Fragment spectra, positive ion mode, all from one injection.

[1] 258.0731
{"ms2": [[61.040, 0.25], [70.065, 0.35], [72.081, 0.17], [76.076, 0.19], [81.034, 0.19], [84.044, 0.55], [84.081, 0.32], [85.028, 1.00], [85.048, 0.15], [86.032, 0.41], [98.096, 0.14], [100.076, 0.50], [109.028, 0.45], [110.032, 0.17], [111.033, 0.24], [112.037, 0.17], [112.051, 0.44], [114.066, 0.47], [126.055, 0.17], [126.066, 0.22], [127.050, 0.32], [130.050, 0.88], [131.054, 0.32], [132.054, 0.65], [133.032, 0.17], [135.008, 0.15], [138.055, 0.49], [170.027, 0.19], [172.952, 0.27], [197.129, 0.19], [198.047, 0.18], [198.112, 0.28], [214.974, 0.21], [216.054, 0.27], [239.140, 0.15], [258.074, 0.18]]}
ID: Ion formula probably C12H13NNaO4+. This ion alone may not settle the call. Confidence 0.65. Observed at 0.6 min.
Peaks: 258.074 precursor; 138.055 C7H8NO2+; 130.050 C5H8NO3+; 126.055 C6H8NO2+; 112.037 C3H7NNaO2+; 109.028 C6H5O2+; 100.076 C5H10NO+; 85.028 C4H5O2+; 84.081 C5H10N+; 84.044 C4H6NO+; 81.034 C5H5O+; 72.081 C4H10N+; 70.065 C4H8N+

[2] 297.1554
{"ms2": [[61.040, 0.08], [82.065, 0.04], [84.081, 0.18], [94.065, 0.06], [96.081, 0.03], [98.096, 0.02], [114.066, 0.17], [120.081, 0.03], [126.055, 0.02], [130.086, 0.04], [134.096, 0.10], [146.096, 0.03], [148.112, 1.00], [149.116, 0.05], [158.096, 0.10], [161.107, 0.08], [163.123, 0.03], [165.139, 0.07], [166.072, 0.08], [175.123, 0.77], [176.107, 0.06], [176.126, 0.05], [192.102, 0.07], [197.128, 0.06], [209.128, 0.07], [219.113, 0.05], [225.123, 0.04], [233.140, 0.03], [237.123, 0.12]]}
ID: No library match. Ranked ion formulas (unconfirmed): C13H21N4O4+, score 0.38. Low-mass fragments fit 165.139 C10H17N2+, 161.107 C10H13N2+, 158.096 C11H12N+, 148.112 C10H14N+, 134.096 C9H12N+, 114.066 C4H8N3O+, 94.065 C6H8N+, 84.081 C5H10N+. Observed at 0.6 min.

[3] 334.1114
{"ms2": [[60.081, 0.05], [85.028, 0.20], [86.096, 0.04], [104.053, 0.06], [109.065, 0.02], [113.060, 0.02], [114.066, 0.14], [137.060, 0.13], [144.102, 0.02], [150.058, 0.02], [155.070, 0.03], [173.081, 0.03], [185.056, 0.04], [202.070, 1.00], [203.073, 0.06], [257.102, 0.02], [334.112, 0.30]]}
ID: Ion C12H17N5NaO5+, likely [M+Na]+ of C12H17N5O5; structure open. Confidence 0.75. Observed at 0.6 min.
Structure candidates for C12H17N5O5 [M+Na]+, most likely first: N2,N2-Dimethylguanosine, CN(C)c1nc2c(ncn2C2OC(CO)C(O)C2O)c(=O)[nH]1: 23%; not listed: 77%
Peaks: 334.112 precursor; 202.070 C7H9N5NaO+; 185.056 C7H9N2O4+; 137.060 C8H9O2+; 114.066 C4H8N3O+; 85.028 C4H5O2+; 60.081 C3H10N+

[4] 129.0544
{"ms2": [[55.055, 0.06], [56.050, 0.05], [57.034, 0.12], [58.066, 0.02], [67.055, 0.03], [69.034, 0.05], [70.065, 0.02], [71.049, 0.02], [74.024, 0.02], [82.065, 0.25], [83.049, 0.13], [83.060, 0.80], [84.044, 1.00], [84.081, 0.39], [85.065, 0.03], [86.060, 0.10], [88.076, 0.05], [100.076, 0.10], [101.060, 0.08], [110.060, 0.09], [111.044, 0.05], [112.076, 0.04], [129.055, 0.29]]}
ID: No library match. Formula: undetermined. Mass differences fit CH2O2 to 83.049. Low-mass fragments fit 101.060 C5H9O2+, 84.044 C4H6NO+, 83.060 C4H7N2+, 83.049 C5H7O+, 57.034 C3H5O+, 55.055 C4H7+. Observed at 0.6 min.

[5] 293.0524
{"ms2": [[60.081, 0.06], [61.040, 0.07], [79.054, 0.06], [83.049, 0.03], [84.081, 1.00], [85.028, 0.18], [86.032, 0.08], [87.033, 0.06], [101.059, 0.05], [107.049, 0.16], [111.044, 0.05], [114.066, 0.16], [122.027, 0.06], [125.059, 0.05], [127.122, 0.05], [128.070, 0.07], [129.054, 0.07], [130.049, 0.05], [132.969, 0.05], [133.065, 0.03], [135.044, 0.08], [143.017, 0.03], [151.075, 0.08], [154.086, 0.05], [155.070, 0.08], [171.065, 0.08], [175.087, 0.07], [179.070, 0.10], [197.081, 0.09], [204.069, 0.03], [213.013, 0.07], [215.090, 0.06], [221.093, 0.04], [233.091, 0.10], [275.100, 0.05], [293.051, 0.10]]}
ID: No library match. Formula: undetermined. Low-mass fragments fit 155.070 C8H11O3+, 154.086 C8H12NO2+, 130.049 C5H8NO3+, 107.049 C7H7O+, 85.028 C4H5O2+, 84.081 C5H10N+, 79.054 C6H7+, 60.081 C3H10N+. Observed at 0.6 min.

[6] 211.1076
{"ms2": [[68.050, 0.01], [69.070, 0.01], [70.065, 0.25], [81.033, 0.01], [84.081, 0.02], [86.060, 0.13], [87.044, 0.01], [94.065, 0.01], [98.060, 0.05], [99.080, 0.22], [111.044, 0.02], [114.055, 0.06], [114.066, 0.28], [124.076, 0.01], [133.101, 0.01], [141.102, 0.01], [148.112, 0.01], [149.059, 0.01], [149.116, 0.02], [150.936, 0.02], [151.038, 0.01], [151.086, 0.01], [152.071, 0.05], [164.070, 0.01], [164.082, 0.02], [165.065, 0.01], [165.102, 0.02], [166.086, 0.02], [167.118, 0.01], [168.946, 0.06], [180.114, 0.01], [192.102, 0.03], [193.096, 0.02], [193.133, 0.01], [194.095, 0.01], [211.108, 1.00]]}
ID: Ion C10H15N2O3+, likely [M+H]+ of C10H14N2O3; structure open. Likely class: Carboxylic acids and derivatives. Confidence 0.84. Observed at 0.6 min.
Structure candidates for C10H14N2O3 [M+H]+, most likely first: Cyclic-Pro-hyp, O=C1C2CC(O)CN2C(=O)C2CCCN12: 30%; C=CCC1C(=O)N2CCCC2C(=O)N1O: 3%; not listed: 67%
Peaks: 211.108 precursor; 166.086 C9H12NO2+ (CH3NO lost); 165.102 C9H13N2O+ (CH2O2 lost); 165.065 C8H9N2O2+ (C2H6O lost); 164.070 C9H10NO2+ (CH5NO lost); 152.071 C8H10NO2+ (C2H5NO lost); 151.086 C8H11N2O+ (C2H4O2 lost); 114.055 C5H8NO2+ (C5H7NO lost); 111.044 C6H7O2+; 99.080 C6H11O+; 98.060 C5H8NO+; 87.044 C4H7O2+; 86.060 C4H8NO+; 84.081 C5H10N+; 70.065 C4H8N+; 69.070 C5H9+

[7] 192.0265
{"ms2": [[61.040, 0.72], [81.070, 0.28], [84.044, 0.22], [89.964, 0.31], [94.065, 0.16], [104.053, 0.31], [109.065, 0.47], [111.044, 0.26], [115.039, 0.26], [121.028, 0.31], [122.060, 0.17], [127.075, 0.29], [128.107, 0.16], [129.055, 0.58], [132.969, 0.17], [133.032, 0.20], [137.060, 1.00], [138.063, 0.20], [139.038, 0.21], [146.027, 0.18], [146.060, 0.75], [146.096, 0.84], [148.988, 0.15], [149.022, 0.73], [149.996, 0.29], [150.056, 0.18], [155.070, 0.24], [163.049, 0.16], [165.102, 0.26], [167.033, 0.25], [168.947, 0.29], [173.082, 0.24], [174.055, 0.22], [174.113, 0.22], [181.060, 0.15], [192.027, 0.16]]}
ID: The ion is C7H7NNaO4+. This ion alone may not settle the call. Some main peaks are unassigned, so the spectrum may be mixed. Observed at 0.6 min.

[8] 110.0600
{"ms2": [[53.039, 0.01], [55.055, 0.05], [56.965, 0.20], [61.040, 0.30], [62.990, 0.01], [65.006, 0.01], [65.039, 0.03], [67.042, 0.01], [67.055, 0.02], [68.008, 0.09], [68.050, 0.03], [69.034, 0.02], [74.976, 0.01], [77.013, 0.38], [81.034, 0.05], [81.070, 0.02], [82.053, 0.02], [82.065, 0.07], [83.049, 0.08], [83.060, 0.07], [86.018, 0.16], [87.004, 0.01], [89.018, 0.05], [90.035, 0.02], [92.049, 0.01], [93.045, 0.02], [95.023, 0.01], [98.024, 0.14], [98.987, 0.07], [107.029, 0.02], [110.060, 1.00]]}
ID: Ion formula probably C6H8NO+. Some main peaks are unassigned, so the spectrum may be mixed. Observed at 0.6 min.

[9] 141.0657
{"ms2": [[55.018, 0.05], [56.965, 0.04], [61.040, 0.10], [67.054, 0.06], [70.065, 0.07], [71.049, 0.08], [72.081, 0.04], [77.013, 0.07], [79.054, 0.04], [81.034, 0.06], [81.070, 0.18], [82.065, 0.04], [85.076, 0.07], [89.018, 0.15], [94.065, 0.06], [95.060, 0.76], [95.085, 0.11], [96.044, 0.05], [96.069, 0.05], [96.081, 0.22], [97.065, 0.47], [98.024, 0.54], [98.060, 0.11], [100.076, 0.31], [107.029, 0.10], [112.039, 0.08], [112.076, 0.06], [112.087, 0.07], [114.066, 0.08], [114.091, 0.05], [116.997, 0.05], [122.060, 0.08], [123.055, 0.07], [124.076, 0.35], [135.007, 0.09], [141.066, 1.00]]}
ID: Ion C6H9N2O2+, likely [M+H]+ of C6H8N2O2; structure open. Observed at 0.6 min.

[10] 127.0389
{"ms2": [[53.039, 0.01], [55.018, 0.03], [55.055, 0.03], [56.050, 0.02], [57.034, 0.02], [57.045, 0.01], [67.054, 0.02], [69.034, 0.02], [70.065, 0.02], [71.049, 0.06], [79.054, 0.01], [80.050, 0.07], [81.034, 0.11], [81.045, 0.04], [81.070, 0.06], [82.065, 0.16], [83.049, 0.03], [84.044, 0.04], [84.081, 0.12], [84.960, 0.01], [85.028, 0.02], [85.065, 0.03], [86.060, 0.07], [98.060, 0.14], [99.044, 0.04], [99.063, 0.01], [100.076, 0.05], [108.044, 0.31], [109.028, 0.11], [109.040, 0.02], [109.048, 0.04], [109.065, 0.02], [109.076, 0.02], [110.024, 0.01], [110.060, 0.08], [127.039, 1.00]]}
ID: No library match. Formula: undetermined. Mass differences fit H2O to 109.028, CO to 99.044, CH2O2 to 81.034. Low-mass fragments fit 109.028 C6H5O2+, 99.044 C5H7O2+, 85.028 C4H5O2+, 83.049 C5H7O+, 81.045 C4H5N2+, 81.034 C5H5O+, 71.049 C4H7O+, 69.034 C4H5O+, 57.034 C3H5O+, 55.055 C4H7+, 55.018 C3H3O+. Observed at 0.6 min.

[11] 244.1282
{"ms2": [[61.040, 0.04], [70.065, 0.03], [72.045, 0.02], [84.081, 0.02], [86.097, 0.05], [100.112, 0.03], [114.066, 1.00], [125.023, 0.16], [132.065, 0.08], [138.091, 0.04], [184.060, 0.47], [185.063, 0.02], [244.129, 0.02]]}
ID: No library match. Formula: undetermined. Low-mass fragments fit 132.065 C5H10NO3+, 125.023 C6H5O3+, 114.066 C4H8N3O+. Observed at 0.6 min.

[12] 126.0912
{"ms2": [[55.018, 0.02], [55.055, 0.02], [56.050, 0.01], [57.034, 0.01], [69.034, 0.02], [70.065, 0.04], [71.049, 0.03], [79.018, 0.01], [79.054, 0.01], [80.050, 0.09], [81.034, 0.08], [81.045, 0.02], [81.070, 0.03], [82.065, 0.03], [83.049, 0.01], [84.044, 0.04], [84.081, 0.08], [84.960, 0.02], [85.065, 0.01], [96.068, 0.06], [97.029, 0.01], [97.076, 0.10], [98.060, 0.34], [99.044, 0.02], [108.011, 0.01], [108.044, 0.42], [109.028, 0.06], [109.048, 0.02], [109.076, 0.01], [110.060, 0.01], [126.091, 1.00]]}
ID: The ion is C7H12NO+. May be an in-source fragment. Observed at 0.6 min.

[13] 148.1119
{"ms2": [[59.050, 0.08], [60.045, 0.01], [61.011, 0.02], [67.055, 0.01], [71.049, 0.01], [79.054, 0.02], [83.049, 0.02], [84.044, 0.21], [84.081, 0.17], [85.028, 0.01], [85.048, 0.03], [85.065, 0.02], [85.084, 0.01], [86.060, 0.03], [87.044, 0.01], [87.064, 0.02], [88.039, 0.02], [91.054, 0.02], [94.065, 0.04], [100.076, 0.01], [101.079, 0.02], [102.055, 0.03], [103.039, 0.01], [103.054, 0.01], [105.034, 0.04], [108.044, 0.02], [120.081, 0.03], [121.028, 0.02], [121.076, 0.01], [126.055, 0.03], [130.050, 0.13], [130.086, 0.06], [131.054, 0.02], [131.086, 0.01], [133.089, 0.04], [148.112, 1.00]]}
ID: The ion is C10H14N+. A better scan would help confirm this. Observed at 0.6 min.

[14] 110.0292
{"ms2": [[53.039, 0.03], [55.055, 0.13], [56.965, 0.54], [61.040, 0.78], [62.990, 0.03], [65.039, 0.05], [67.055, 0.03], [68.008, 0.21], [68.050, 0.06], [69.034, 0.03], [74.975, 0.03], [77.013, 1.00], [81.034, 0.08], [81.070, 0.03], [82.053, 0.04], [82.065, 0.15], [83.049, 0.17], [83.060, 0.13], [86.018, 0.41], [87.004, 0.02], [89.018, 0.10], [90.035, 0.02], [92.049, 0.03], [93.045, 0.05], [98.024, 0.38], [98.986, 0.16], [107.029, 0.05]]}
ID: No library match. Formula: undetermined. Observed at 0.6 min.

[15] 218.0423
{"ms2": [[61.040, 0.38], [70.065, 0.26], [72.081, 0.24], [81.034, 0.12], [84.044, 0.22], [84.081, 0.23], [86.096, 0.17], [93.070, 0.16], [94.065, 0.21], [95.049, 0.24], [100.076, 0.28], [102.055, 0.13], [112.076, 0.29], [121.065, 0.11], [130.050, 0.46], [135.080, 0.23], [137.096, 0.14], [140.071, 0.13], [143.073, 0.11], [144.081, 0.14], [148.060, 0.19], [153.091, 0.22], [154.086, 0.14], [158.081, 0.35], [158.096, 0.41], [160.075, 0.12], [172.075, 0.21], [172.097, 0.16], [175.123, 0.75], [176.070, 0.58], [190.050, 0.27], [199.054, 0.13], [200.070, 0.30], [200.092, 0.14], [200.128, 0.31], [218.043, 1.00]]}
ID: Ion formula probably C9H9NNaO4+. This ion alone may not settle the call. Some main peaks are unassigned, so the spectrum may be mixed. Observed at 0.6 min.

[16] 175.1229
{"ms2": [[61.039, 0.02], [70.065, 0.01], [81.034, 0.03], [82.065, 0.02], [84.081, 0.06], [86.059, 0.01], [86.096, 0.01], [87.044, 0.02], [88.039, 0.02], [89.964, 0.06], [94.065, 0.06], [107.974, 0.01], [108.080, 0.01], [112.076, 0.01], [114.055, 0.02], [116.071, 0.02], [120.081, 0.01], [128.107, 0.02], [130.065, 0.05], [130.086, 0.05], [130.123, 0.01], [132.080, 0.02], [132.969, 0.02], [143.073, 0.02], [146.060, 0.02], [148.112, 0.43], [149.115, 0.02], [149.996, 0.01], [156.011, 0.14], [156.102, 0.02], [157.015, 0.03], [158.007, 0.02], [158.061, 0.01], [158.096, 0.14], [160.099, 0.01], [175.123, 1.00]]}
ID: Ion C11H15N2+, likely [M+H]+ of C11H14N2; structure open. Confidence 0.75. Observed at 0.6 min.
Peaks: 175.123 precursor; 158.096 C11H12N+ (NH3 lost); 148.112 C10H14N+ (HCN lost); 130.065 C9H8N+ (C2H7N lost); 94.065 C6H8N+ (C5H7N lost); 84.081 C5H10N+ (C6H5N lost)

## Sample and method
Sample origin: Homo sapiens
MS platform: Q Exactive
Material: urine
Method: C18 RP-UHPLC, positive mode, Q Exactive
Title: IIN - Seed Urine Data
Tags: Urine, Diabetes, Human
